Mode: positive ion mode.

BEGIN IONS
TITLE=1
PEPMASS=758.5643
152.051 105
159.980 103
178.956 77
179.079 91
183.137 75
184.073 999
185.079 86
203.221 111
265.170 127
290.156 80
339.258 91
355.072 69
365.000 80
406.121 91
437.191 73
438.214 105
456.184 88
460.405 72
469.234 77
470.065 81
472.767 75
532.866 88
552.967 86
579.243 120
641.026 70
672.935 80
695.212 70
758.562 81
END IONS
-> Tentatively the lipid PC 34:2 (C42H80NO8P, [M+H]+). A better scan would help confirm this. Retention time: 267 s.
Annotated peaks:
  758.562 C42H81NO8P+ (precursor)
  290.156 C20H20NO+
  184.073 C5H15NO4P+
  183.137 C11H19O2+
  159.980 C4H3NO4P+

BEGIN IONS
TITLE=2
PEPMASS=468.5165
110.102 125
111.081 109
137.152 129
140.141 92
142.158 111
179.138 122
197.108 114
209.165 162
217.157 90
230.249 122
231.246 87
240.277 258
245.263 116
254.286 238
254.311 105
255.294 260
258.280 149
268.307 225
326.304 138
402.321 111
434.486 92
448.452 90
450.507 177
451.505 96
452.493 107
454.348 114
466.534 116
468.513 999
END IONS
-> Best ion formula, uncertain: C31H66NO+. A better scan would help confirm this. Retention time: 568 s.

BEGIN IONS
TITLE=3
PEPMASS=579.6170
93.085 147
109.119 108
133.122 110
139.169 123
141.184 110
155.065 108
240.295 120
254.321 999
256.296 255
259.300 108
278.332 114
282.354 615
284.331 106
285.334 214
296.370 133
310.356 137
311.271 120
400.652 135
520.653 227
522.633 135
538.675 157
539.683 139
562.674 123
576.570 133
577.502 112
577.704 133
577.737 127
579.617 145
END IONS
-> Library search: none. No formula scored well. By mass alone: 133.122 C7H17O2+. Retention time: 639 s.

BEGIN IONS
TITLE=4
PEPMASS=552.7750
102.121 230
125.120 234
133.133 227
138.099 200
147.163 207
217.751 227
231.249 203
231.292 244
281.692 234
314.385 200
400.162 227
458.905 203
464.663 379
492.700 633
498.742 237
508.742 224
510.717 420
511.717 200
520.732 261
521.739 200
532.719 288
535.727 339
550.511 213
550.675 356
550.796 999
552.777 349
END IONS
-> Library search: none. No formula scored well. Losses from the precursor: 3 H2O to 498.742. By mass alone: 133.133 C6H17N2O+. Retention time: 653 s.

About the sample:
Species named by the depositors: Pseudomonas aeruginosa group
Mass spectrometer: maXis
Sample metadata: setting: pH 85; material: sputum culture in artificial CF medium
Dataset: WinCF pH Experiments
